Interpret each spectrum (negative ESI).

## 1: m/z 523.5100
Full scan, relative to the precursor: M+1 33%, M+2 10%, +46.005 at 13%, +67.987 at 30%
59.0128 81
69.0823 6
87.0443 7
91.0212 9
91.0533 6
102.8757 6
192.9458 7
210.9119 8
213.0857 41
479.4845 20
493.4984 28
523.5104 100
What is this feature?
Ion formula probably C34H67O3-. (p = 0.85). RT 23.3 min. CE 30.
Peak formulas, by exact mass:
- m/z 59.0128 C2H3O2-
- m/z 87.0443 C4H7O2-
- m/z 493.4984 C33H65O2- (loss of CH2O)
- m/z 523.5104 C34H67O3- precursor

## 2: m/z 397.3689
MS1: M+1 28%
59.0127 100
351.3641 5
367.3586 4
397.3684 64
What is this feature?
Ion formula C25H49O3-; adduct and structure open. RT 23.4 min. CE 30.

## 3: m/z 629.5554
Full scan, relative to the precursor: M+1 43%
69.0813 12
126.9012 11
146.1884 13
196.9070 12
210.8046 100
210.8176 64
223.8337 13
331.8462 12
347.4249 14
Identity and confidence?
Likely inorganic or metal-containing ion. (p = 0.65). RT 23.4 min. CE 30.

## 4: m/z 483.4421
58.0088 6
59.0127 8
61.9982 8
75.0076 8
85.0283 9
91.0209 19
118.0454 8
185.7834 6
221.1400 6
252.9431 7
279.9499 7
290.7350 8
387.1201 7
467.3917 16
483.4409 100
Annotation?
Ion formula probably C30H59O4-. The spectrum may be mixed. RT 23.4 min. CE 30.

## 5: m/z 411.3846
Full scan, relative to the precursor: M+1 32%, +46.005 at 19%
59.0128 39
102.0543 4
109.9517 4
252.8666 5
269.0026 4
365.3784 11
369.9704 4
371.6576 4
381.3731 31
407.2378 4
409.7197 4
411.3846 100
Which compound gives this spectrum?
Neutral losses: CH2O to 381.3731, CH2O2 to 365.3784. RT 23.4 min. CE 30.

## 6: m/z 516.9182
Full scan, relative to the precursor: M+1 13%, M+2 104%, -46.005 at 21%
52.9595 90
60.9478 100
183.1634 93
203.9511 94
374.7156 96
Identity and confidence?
Likely inorganic or metal-containing ion. (p = 0.65). RT 23.4 min. CE 30.

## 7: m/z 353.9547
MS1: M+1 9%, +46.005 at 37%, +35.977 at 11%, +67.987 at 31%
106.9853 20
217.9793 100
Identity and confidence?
Likely inorganic or metal-containing ion. (p = 0.65). RT 23.4 min. CE 30.

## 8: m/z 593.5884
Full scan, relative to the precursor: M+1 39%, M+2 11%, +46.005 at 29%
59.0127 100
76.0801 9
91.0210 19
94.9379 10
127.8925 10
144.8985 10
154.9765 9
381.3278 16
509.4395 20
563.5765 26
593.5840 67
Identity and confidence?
Ion formula probably C39H77O3-. RT 23.4 min. CE 30.

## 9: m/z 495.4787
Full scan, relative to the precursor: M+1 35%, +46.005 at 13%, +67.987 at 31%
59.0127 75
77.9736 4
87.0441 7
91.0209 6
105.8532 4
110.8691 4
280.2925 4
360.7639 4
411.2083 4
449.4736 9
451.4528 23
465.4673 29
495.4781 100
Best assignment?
Ion formula C32H63O3-; adduct and structure open. RT 23.4 min. CE 30.

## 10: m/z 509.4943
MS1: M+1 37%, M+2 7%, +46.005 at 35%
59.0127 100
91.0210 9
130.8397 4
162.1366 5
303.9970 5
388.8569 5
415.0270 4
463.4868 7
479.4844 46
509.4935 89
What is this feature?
Ion formula probably C33H65O3-. (p = 0.79). RT 23.4 min. CE 30.
Peak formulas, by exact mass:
- m/z 59.0127 C2H3O2-
- m/z 463.4868 C32H63O- (loss of CH2O2)
- m/z 509.4935 C33H65O3- precursor

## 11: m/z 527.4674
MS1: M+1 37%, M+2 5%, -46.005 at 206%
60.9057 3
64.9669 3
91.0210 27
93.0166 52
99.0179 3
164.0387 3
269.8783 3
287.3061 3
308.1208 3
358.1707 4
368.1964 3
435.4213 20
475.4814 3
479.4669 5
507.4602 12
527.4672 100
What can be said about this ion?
Ion formula probably C32H63O5-. Another ion of the same compound would help confirm this. RT 23.4 min. CE 30.

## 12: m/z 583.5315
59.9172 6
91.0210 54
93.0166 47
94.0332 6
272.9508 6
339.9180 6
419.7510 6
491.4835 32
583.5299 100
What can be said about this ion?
Ion formula probably C36H71O5-. Another ion of the same compound would help confirm this. The spectrum may be mixed. RT 23.5 min. CE 30.

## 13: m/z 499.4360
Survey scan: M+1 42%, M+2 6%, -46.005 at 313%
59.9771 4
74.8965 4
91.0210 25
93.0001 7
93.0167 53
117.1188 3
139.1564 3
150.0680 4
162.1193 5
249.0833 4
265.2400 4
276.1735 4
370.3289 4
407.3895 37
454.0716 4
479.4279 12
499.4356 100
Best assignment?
Ion formula probably C30H59O5-. Another ion of the same compound would help confirm this. RT 23.5 min. CE 30.

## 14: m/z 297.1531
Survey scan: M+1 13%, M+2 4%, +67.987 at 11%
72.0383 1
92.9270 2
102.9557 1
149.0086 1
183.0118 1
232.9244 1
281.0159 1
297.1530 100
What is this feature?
Ion formula probably C16H25O3S-. This spectrum alone may not be enough to confirm it. RT 23.5 min. CE 30.

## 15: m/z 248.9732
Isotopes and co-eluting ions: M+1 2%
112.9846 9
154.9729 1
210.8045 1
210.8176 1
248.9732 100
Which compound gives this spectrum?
Likely inorganic or metal-containing ion. (p = 0.65). RT 23.5 min. CE 30.

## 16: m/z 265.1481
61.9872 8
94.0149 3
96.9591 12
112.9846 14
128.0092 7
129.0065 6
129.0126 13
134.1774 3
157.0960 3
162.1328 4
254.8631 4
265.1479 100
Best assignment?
Ion formula C12H25O4S-; adduct and structure open. The spectrum may be mixed. RT 23.5 min. CE 30.

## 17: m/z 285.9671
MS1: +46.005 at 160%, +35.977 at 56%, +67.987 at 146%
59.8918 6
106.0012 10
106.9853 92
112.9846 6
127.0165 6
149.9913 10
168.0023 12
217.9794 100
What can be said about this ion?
Likely inorganic or metal-containing ion. (p = 0.80). RT 23.5 min. CE 30.

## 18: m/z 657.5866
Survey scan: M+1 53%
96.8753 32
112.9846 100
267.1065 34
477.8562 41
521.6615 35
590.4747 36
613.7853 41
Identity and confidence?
Likely inorganic or metal-containing ion. (p = 0.65). RT 23.5 min. CE 30.

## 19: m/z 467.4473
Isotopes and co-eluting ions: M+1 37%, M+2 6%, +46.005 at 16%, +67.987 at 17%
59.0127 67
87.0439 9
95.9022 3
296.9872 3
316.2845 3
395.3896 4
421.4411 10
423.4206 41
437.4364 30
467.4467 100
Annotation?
Ion formula C30H59O3-; adduct and structure open. Class: Fatty Acyls. (p = 0.99). RT 23.5 min. CE 30.
Peak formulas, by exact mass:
- m/z 395.3896 C26H51O2- (loss of C4H8O)
- m/z 421.4411 C29H57O- (loss of CH2O2)
- m/z 423.4206 C28H55O2- (loss of C2H4O)
- m/z 437.4364 C29H57O2- (loss of CH2O)
- m/z 467.4467 C30H59O3- precursor

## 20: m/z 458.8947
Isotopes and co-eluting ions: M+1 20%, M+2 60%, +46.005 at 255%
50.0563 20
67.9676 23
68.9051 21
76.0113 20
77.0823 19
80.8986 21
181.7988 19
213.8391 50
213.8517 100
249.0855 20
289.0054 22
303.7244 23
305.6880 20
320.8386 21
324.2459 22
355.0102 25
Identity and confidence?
Likely inorganic or metal-containing ion. (p = 0.65). RT 23.5 min. CE 30.

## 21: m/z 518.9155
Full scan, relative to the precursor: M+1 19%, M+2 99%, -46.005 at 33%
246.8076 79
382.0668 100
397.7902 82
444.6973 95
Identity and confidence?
Likely inorganic or metal-containing ion. (p = 0.65). RT 23.5 min. CE 30.

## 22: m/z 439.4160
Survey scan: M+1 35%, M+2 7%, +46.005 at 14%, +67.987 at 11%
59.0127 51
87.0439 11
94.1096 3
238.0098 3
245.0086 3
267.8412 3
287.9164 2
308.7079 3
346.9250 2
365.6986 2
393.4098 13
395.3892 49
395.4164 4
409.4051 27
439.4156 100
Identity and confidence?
Ion formula C28H55O3-; adduct and structure open. (p = 0.99). RT 23.5 min. CE 30.
Peak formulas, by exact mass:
- m/z 393.4098 C27H53O- (loss of CH2O2)
- m/z 395.3892 C26H51O2- (loss of C2H4O)
- m/z 409.4051 C27H53O2- (loss of CH2O)
- m/z 439.4156 C28H55O3- precursor

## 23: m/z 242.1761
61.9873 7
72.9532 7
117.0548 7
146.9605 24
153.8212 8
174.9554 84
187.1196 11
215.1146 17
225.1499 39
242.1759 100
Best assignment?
Ion formula probably C13H24NO3-. This spectrum alone may not be enough to confirm it. RT 23.6 min. CE 30.

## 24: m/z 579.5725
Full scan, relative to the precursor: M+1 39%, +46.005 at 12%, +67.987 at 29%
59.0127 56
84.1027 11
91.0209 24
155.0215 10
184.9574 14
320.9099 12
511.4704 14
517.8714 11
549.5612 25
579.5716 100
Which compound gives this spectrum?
Ion formula probably C38H75O3-. RT 23.6 min. CE 30.

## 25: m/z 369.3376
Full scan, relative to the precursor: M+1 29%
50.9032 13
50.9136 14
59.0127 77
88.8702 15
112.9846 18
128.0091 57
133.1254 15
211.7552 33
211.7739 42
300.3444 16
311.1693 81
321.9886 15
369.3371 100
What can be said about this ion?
Ion formula probably C23H45O3-. Some main peaks are unassigned, so the spectrum may be mixed. RT 23.6 min. CE 30.

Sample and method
Acquired on: Thermo Q Exactive HF-X Orbitrap
Sample metadata: run type: pooled QC; method: reversed phase C30, polarity switching; chromatography: Reversed phase; Thermo Accucore C30 (150 x 2.1 mm, 2.6 µm); sec fraction: QC Pool; sample source: Plasma VLDL Fraction; material: Blood (plasma)
Study: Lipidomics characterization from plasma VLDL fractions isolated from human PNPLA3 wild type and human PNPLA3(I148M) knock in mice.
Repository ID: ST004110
